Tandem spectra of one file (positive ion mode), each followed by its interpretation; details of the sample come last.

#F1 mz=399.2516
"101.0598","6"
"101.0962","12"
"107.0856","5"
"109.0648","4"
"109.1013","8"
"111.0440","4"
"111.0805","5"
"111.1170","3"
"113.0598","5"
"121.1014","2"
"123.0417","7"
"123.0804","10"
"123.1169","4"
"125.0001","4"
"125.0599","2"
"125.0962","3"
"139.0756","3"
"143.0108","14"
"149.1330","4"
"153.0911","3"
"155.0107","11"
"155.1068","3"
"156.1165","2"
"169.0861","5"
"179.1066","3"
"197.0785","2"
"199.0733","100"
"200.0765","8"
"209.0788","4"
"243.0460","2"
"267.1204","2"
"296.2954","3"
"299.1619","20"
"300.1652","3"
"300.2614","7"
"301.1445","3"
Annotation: [M+H]+ of C18H39O7P, probably Tri(butoxyethyl)phosphate, CCCCOCCOP(=O)(OCCOCCCC)OCCOCCCC. Class: Organic phosphoric acids and derivatives. tR 7.5 min.
Possible structures for C18H39O7P [M+H]+ (probability): Tri(butoxyethyl)phosphate, CCCCOCCOP(=O)(OCCOCCCC)OCCOCCCC 0.89; none of these 0.11
Peak assignments: 101.0598 = C5H9O2+; 101.0962 = C6H13O+ (*CCOCCCC); 107.0856 = C8H11+; 109.1013 = C8H13+; 111.0805 = C7H11O+; 113.0598 = C6H9O2+; 123.0804 = C8H11O+; 143.0108 = C2H8O5P+; 149.1330 = C11H17+; 155.0107 = C3H8O5P+; 169.0861 = C9H13O3+; 199.0733 = C6H16O5P+; 299.1619 = C12H28O6P+ (*OP(=O)(OCCOCCCC)OCCOCCCC)

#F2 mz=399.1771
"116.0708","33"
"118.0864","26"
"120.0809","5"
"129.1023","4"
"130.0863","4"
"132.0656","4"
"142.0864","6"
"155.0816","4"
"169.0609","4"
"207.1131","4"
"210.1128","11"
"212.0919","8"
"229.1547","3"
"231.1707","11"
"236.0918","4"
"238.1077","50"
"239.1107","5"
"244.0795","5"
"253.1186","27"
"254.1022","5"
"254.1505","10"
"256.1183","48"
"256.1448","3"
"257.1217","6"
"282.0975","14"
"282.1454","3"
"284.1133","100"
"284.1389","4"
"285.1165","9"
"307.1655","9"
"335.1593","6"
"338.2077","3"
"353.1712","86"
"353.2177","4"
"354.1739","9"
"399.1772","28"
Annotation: C18H27N2O8+; most likely C18H26N2O8 as [M+H]+. No structure assigned. Class: Carboxylic acids and derivatives. tR 2.7 min.
Peak assignments: 116.0708 = C5H10NO2+; 118.0864 = C5H12NO2+; 120.0809 = C8H10N+; 129.1023 = C6H13N2O+; 130.0863 = C6H12NO2+; 132.0656 = C5H10NO3+; 142.0864 = C7H12NO2+; 210.1128 = C11H16NO3+ loss of C7H11NO5; 212.0919 = C10H14NO4+ loss of C8H13NO4; 231.1707 = C11H23N2O3+ loss of C7H4O5; 236.0918 = C12H14NO4+ loss of C6H13NO4; 238.1077 = C12H16NO4+ loss of C6H11NO4; 253.1186 = C12H17N2O4+ loss of C6H10O4; 254.1022 = C12H16NO5+ loss of C6H11NO3; 254.1505 = C14H22O4+•; 256.1183 = C12H18NO5+ loss of C6H9NO3; 282.0975 = C13H16NO6+ loss of C5H11NO2; 284.1133 = C13H18NO6+ loss of C5H9NO2; 307.1655 = C16H23N2O4+ loss of C2H4O4; 335.1593 = C17H23N2O5+ loss of CH2O2 + H2O; 353.1712 = C17H25N2O6+ loss of CH2O2; 399.1772 = C18H27N2O8+ (precursor)

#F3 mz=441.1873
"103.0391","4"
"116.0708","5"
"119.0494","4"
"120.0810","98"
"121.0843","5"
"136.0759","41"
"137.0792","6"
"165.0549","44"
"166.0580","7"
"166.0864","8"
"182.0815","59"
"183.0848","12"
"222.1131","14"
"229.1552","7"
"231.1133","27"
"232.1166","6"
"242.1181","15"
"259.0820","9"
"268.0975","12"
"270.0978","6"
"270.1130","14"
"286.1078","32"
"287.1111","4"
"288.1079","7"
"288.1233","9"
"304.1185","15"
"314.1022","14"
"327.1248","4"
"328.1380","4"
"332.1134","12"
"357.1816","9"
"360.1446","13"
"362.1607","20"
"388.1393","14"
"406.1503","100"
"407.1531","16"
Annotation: Tentative composition C20H29N2O9+. tR 3.1 min.
Peak assignments: 103.0391 = C4H7O3+; 116.0708 = C5H10NO2+; 120.0810 = C8H10N+; 136.0759 = C8H10NO+; 165.0549 = C9H9O3+; 166.0864 = C9H12NO2+; 182.0815 = C9H12NO3+; 222.1131 = C12H16NO3+; 229.1552 = C11H21N2O3+; 231.1133 = C13H15N2O2+; 242.1181 = C15H16NO2+ loss of C5H13NO7; 259.0820 = C11H15O7+ loss of C9H14N2O2; 270.0978 = C12H16NO6+ loss of C8H13NO3; 288.1079 = C12H18NO7+ loss of C8H11NO2; 288.1233 = C16H18NO4+ loss of C4H11NO5; 304.1185 = C16H18NO5+ loss of C4H11NO4; 314.1022 = C17H16NO5+ loss of C3H13NO4; 332.1134 = C17H18NO6+ loss of C3H11NO3; 360.1446 = C19H22NO6+ loss of CH7NO3; 362.1607 = C19H24NO6+ loss of CH5NO3; 388.1393 = C20H22NO7+ loss of 2 H2O + NH3; 406.1503 = C20H24NO8+ loss of H2O + NH3

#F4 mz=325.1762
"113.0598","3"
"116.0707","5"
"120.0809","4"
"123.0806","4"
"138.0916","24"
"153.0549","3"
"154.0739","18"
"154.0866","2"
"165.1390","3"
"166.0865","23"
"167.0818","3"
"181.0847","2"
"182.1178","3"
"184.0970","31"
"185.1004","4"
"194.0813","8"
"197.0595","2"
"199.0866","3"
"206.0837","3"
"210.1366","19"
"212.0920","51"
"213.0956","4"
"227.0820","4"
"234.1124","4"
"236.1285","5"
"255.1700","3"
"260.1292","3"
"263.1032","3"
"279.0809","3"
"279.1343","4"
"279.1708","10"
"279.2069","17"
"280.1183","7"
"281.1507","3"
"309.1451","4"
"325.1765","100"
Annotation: Tentative composition C16H25N2O5+. tR 3.2 min.
Peak assignments: 113.0598 = C6H9O2+; 116.0707 = C5H10NO2+; 120.0809 = C8H10N+; 123.0806 = C8H11O+; 138.0916 = C8H12NO+ loss of C8H13NO4; 153.0549 = C8H9O3+ loss of C8H16N2O2; 154.0739 = C7H10N2O2+•; 154.0866 = C8H12NO2+ loss of C8H13NO3; 165.1390 = C10H17N2+ loss of C6H8O5; 166.0865 = C9H12NO2+ loss of C7H13NO3; 167.0818 = C8H11N2O2+ loss of C8H14O3; 182.1178 = C10H16NO2+ loss of C6H9NO3; 184.0970 = C9H14NO3+ loss of C7H11NO2; 194.0813 = C10H12NO3+ loss of C6H13NO2; 197.0595 = C13H9O2+ loss of C3H16N2O3; 210.1366 = C11H18N2O2+•; 212.0920 = C10H14NO4+ loss of C6H11NO; 227.0820 = C13H11N2O2+ loss of C3H14O3; 234.1124 = C13H16NO3+ loss of C3H9NO2; 236.1285 = C13H18NO3+ loss of C3H7NO2; 255.1700 = C13H23N2O3+ loss of C3H2O2; 260.1292 = C15H18NO3+ loss of CH7NO2; 263.1032 = C13H15N2O4+ loss of C3H10O; 279.1343 = C14H19N2O4+ loss of C2H6O; 279.1708 = C15H23N2O3+ loss of CH2O2; 280.1183 = C14H18NO5+ loss of C2H7N; 281.1507 = C14H21N2O4+ loss of C2H4O; 309.1451 = C15H21N2O5+ loss of CH4; 325.1765 = C16H25N2O5+ (precursor)

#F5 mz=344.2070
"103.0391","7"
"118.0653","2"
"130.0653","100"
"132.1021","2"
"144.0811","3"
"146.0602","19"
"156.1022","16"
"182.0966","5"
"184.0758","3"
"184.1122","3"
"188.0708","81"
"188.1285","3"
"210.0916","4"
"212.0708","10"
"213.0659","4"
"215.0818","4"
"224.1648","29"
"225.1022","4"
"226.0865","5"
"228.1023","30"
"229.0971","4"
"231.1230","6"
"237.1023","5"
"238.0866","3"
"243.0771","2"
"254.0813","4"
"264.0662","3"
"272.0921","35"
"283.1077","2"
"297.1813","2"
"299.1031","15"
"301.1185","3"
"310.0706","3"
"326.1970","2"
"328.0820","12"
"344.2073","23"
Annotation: Composition C17H30NO6+; not identified further. This scan alone may not settle the call. tR 4.3 min.
Peak assignments: 103.0391 = C4H7O3+; 130.0653 = C9H8N+; 146.0602 = C9H8NO+ loss of C8H22O5; 156.1022 = C8H14NO2+ loss of C9H16O4; 182.0966 = C13H12N+ loss of C4H18O6; 188.0708 = C11H10NO2+ loss of C6H20O4; 224.1648 = C13H22NO2+ loss of C4H8O4; 228.1023 = C14H14NO2+ loss of C3H16O4; 231.1230 = C11H19O5+ loss of C6H11NO; 344.2073 = C17H30NO6+ (precursor)

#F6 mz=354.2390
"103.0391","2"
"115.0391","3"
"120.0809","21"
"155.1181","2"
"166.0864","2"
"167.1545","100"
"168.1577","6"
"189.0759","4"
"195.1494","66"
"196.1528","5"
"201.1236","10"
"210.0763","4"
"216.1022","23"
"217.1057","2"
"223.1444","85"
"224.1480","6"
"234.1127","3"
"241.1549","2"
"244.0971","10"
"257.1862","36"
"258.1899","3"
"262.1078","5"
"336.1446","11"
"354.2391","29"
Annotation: C18H32N3O4+; most likely C18H31N3O4 as [M+H]+. No structure assigned. tR 3.0 min.
Peak assignments: 120.0809 = C8H10N+; 167.1545 = C10H19N2+ loss of C8H13NO4; 195.1494 = C11H19N2O+ loss of C7H13NO3; 201.1236 = C9H17N2O3+ loss of C9H15NO; 223.1444 = C12H19N2O2+ loss of C6H13NO2; 257.1862 = C13H25N2O3+ loss of C5H7NO; 354.2391 = C18H32N3O4+ (precursor)

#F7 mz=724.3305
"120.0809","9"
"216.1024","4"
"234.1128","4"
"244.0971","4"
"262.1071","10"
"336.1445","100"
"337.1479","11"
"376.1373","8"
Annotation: Tentative composition C34H50N3O14+. Another ion of the same compound would help confirm this. tR 3.1 min.
Peak assignments: 120.0809 = C8H10N+; 216.1024 = C13H14NO2+; 234.1128 = C13H16NO3+; 244.0971 = C14H14NO3+; 262.1071 = C14H16NO4+; 336.1445 = C17H22NO6+

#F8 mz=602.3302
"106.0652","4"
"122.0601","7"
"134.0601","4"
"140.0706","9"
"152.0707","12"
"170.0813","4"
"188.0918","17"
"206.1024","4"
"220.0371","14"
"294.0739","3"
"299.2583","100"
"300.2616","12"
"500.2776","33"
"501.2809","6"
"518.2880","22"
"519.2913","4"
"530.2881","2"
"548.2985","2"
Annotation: Small ions: 152.0707 C8H10NO2+, 140.0706 C7H10NO2+, 122.0601 C7H8NO+. Candidate ion formulas, none certain: C26H53NO12P+ (94% of fragment height); C31H49NNaO9+ (94% of fragment height). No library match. tR 6.7 min.

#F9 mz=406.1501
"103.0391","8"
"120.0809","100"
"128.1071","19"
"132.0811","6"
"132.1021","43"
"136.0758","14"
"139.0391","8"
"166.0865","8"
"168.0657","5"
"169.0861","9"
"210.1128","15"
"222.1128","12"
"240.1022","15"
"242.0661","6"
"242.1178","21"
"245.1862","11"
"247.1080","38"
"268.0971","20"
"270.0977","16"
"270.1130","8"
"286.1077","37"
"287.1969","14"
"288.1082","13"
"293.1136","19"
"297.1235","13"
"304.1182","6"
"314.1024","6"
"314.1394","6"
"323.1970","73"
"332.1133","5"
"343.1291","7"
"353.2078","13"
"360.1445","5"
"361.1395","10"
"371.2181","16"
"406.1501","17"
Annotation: Tentative composition C20H24NO8+. tR 3.1 min.
Peak assignments: 103.0391 = C4H7O3+; 120.0809 = C8H10N+; 128.1071 = C7H14NO+; 132.0811 = C9H10N+; 132.1021 = C6H14NO2+; 136.0758 = C8H10NO+; 139.0391 = C7H7O3+; 166.0865 = C9H12NO2+; 168.0657 = C8H10NO3+; 169.0861 = C9H13O3+; 210.1128 = C11H16NO3+ loss of C9H8O5; 222.1128 = C12H16NO3+ loss of C8H8O5; 240.1022 = C15H14NO2+ loss of C5H10O6; 242.0661 = C10H12NO6+ loss of C10H12O2; 242.1178 = C15H16NO2+ loss of C5H8O6; 268.0971 = C16H14NO3+ loss of C4H10O5; 270.0977 = C12H16NO6+ loss of C8H8O2; 270.1130 = C16H16NO3+ loss of C4H8O5; 286.1077 = C16H16NO4+ loss of C4H8O4; 288.1082 = C12H18NO7+ loss of C8H6O; 304.1182 = C16H18NO5+ loss of C4H6O3; 314.1024 = C17H16NO5+ loss of C3H8O3; 314.1394 = C18H20NO4+ loss of C2H4O4; 332.1133 = C17H18NO6+ loss of C3H6O2; 360.1445 = C19H22NO6+ loss of CH2O2; 406.1501 = C20H24NO8+ (precursor)

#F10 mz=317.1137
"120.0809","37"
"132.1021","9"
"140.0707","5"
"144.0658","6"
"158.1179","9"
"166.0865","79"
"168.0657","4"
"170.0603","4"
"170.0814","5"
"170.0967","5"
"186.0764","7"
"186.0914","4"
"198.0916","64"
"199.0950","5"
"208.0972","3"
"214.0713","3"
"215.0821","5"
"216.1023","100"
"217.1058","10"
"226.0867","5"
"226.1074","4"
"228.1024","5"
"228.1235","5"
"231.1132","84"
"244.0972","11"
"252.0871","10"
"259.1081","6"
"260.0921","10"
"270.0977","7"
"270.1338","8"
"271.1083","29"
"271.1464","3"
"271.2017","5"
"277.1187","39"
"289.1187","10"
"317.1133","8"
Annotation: Precursor loses CH2O2 to 271.1083, C3H2O3 to 231.1132. Candidate ion formulas, none certain: C16H17N2O5+ (88% of fragment height). Top candidate: [M+H]+ of C16H16N2O5. Under C16H17N2O5+: assigned ions: 289.1187 C15H17N2O4+, 271.1083 C15H15N2O3+, 260.0921 C14H14NO4+, 259.1081 C14H15N2O3+, 252.0871 C12H14NO5+, 244.0972 C14H14NO3+, 231.1132 C13H15N2O2+, 228.1024 C14H14NO2+, 226.0867 C14H12NO2+, 216.1023 C13H14NO2+, 215.0821 C12H11N2O2+, 198.0916 C13H12NO+, 186.0914 C12H12NO+, 186.0764 C8H12NO4+, 170.0967 C12H12N+, 170.0814 C8H12NO3+, 168.0657 C8H10NO3+, 166.0865 C9H12NO2+, 144.0658 C6H10NO3+, 140.0707 C7H10NO2+, 120.0809 C8H10N+. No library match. tR 2.6 min.

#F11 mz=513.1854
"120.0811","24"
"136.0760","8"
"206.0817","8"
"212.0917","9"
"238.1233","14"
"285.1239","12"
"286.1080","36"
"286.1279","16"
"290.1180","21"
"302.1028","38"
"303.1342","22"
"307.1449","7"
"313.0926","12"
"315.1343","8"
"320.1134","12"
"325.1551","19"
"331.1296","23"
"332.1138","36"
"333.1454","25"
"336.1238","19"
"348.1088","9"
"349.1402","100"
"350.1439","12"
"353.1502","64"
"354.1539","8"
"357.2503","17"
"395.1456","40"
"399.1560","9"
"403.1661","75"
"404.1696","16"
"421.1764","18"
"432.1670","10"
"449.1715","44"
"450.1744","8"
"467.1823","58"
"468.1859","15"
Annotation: C26H29N2O9+; most likely C26H28N2O9 as [M+H]+. No structure assigned. Class: Carboxylic acids and derivatives. tR 3.4 min.
Peak assignments: 120.0811 = C8H10N+; 136.0760 = C8H10NO+; 206.0817 = C11H12NO3+; 212.0917 = C10H14NO4+; 238.1233 = C16H16NO+; 285.1239 = C16H17N2O3+; 286.1080 = C16H16NO4+; 286.1279 = C13H20NO6+; 290.1180 = C19H16NO2+; 302.1028 = C16H16NO5+; 303.1342 = C16H19N2O4+; 307.1449 = C19H19N2O2+; 313.0926 = C14H17O8+; 315.1343 = C17H19N2O4+ loss of C9H10O5; 320.1134 = C16H18NO6+ loss of C10H11NO3; 325.1551 = C19H21N2O3+ loss of C7H8O6; 331.1296 = C17H19N2O5+ loss of C9H10O4; 332.1138 = C17H18NO6+ loss of C9H11NO3; 333.1454 = C17H21N2O5+ loss of C9H8O4; 336.1238 = C20H18NO4+ loss of C6H11NO5; 348.1088 = C17H18NO7+ loss of C9H11NO2; 349.1402 = C17H21N2O6+ loss of C9H8O3; 353.1502 = C20H21N2O4+ loss of C6H8O5; 395.1456 = C18H23N2O8+ loss of C8H6O; 399.1560 = C21H23N2O6+ loss of C5H6O3; 403.1661 = C24H23N2O4+ loss of C2H6O5; 421.1764 = C24H25N2O5+ loss of C2H4O4; 432.1670 = C22H26NO8+ loss of C4H3NO; 449.1715 = C25H25N2O6+ loss of CH2O2 + H2O; 467.1823 = C25H27N2O7+ loss of CH2O2

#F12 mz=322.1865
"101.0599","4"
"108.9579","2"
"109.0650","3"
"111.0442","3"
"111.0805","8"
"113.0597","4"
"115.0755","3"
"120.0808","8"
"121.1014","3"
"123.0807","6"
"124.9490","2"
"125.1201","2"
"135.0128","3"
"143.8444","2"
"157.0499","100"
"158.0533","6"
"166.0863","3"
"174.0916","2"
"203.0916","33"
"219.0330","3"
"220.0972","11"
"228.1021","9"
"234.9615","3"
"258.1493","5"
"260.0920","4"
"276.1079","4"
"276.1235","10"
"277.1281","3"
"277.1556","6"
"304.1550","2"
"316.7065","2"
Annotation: C14H28NO7+; most likely C14H24O7 as [M+NH4]+. No structure assigned. tR 4.2 min.
Peak assignments: 101.0599 = C5H9O2+; 111.0805 = C7H11O+; 113.0597 = C6H9O2+; 123.0807 = C8H11O+ loss of C6H17NO6; 157.0499 = C7H9O4+ loss of C7H19NO3; 203.0916 = C9H15O5+ loss of C5H13NO2; 220.0972 = C12H14NO3+ loss of C2H14O4

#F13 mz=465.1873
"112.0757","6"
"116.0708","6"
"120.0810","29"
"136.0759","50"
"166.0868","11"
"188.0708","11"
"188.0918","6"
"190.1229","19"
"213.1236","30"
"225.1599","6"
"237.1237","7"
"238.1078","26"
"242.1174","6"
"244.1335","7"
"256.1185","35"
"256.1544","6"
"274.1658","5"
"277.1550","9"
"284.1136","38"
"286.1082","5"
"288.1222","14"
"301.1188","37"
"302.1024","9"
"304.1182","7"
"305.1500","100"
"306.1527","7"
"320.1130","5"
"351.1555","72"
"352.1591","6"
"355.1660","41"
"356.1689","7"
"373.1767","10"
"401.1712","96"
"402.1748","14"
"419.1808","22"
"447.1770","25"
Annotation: C22H29N2O9+; most likely C22H28N2O9 as [M+H]+. No structure assigned. tR 3.1 min.
Peak assignments: 112.0757 = C6H10NO+; 116.0708 = C5H10NO2+; 120.0810 = C8H10N+; 136.0759 = C8H10NO+; 166.0868 = C9H12NO2+; 188.0708 = C11H10NO2+; 188.0918 = C8H14NO4+; 190.1229 = C12H16NO+; 213.1236 = C10H17N2O3+; 225.1599 = C12H21N2O2+; 237.1237 = C12H17N2O3+; 238.1078 = C12H16NO4+; 242.1174 = C15H16NO2+; 244.1335 = C15H18NO2+; 256.1185 = C12H18NO5+; 256.1544 = C13H22NO4+; 274.1658 = C13H24NO5+ loss of C9H5NO4; 277.1550 = C15H21N2O3+ loss of C7H8O6; 284.1136 = C13H18NO6+ loss of C9H11NO3; 286.1082 = C16H16NO4+ loss of C6H13NO5; 288.1222 = C16H18NO4+ loss of C6H11NO5; 301.1188 = C16H17N2O4+ loss of C6H12O5; 302.1024 = C16H16NO5+ loss of C6H13NO4; 304.1182 = C16H18NO5+ loss of C6H11NO4; 305.1500 = C16H21N2O4+ loss of C6H8O5; 320.1130 = C16H18NO6+ loss of C6H11NO3; 351.1555 = C17H23N2O6+ loss of C5H6O3; 355.1660 = C20H23N2O4+ loss of C2H6O5; 373.1767 = C20H25N2O5+ loss of C2H4O4; 401.1712 = C21H25N2O6+ loss of CH2O2 + H2O; 419.1808 = C21H27N2O7+ loss of CH2O2; 447.1770 = C22H27N2O8+ loss of H2O

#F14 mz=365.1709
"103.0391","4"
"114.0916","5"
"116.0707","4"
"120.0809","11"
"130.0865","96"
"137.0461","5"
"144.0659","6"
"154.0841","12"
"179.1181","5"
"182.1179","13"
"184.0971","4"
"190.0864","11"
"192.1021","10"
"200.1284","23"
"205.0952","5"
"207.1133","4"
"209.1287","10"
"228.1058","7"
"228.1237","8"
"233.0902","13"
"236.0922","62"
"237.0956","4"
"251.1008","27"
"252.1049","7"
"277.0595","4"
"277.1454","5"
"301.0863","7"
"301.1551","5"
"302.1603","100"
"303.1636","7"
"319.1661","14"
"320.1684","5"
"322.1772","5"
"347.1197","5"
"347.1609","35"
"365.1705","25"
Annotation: C18H25N2O6+; most likely C18H24N2O6 as [M+H]+. No structure assigned. tR 2.8 min.
Peak assignments: 114.0916 = C6H12NO+; 120.0809 = C8H10N+; 130.0865 = C6H12NO2+; 144.0659 = C6H10NO3+; 179.1181 = C10H15N2O+ loss of C8H10O5; 182.1179 = C10H16NO2+ loss of C8H9NO4; 184.0971 = C9H14NO3+ loss of C9H11NO3; 190.0864 = C11H12NO2+ loss of C7H13NO4; 192.1021 = C11H14NO2+ loss of C7H11NO4; 200.1284 = C10H18NO3+ loss of C8H7NO3; 209.1287 = C11H17N2O2+ loss of C7H8O4; 228.1237 = C11H18NO4+ loss of C7H7NO2; 236.0922 = C12H14NO4+ loss of C6H11NO2; 301.1551 = C17H21N2O3+ loss of CH2O2 + H2O; 319.1661 = C17H23N2O4+ loss of CH2O2; 347.1609 = C18H23N2O5+ loss of H2O; 365.1705 = C18H25N2O6+ (precursor)

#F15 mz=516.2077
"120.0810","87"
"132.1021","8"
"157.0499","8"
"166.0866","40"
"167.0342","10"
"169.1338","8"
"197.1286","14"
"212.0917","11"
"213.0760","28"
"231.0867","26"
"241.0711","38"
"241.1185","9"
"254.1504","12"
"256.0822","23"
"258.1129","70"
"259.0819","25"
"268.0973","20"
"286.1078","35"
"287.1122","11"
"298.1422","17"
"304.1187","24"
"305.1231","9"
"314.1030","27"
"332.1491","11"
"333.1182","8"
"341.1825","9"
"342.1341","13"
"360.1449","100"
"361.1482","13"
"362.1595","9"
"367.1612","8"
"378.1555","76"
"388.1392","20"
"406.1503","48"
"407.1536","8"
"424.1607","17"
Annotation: C23H34NO12+; most likely C23H33NO12 as [M+H]+. No structure assigned. Class: Carboxylic acids and derivatives. tR 2.8 min.
Peak assignments: 120.0810 = C8H10N+; 132.1021 = C6H14NO2+; 157.0499 = C7H9O4+; 166.0866 = C9H12NO2+; 167.0342 = C8H7O4+; 212.0917 = C10H14NO4+; 213.0760 = C10H13O5+; 231.0867 = C10H15O6+; 241.0711 = C11H13O6+; 256.0822 = C11H14NO6+; 258.1129 = C15H16NO3+; 259.0819 = C11H15O7+; 268.0973 = C16H14NO3+; 298.1422 = C15H22O6+•; 304.1187 = C16H18NO5+; 332.1491 = C18H22NO5+ loss of C5H12O7; 333.1182 = C14H21O9+ loss of C9H13NO3; 362.1595 = C19H24NO6+ loss of C4H10O6; 367.1612 = C15H27O10+ loss of C8H7NO2; 378.1555 = C19H24NO7+ loss of C4H10O5; 388.1392 = C20H22NO7+ loss of C3H12O5; 406.1503 = C20H24NO8+ loss of C3H10O4; 424.1607 = C20H26NO9+ loss of C3H8O3

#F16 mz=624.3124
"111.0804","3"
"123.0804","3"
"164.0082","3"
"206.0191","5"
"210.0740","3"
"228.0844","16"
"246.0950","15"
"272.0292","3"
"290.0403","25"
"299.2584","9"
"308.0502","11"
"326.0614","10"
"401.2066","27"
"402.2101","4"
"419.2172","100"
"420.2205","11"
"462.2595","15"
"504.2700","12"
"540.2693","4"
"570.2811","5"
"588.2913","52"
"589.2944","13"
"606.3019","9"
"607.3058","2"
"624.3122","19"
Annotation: Precursor loses 2 H2O to 588.2913, C6H10O5 to 462.2595. No confident formula. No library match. tR 6.8 min.

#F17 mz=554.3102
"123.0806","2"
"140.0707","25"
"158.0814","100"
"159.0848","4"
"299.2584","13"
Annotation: Small ions: 158.0814 C7H12NO3+, 140.0707 C7H10NO2+. No confident formula. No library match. tR 7.4 min.

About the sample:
Species: Streptomyces sp. OK210
Mass spectrometer: Q Exactive
Study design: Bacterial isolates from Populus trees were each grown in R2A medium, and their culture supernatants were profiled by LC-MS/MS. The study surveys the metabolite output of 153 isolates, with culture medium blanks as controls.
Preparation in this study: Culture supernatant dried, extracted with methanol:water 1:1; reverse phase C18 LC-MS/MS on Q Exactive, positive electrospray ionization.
Sample metadata: medium: R2A; method: C18 reverse phase, positive mode, Q Exactive; extract: methanol-water (1:1); strain: Streptomyces sp. OK210; material: culture supernatant
Title: Populus trees 153 microbial isolates
Keywords: Populus tree, Plant-microbiome
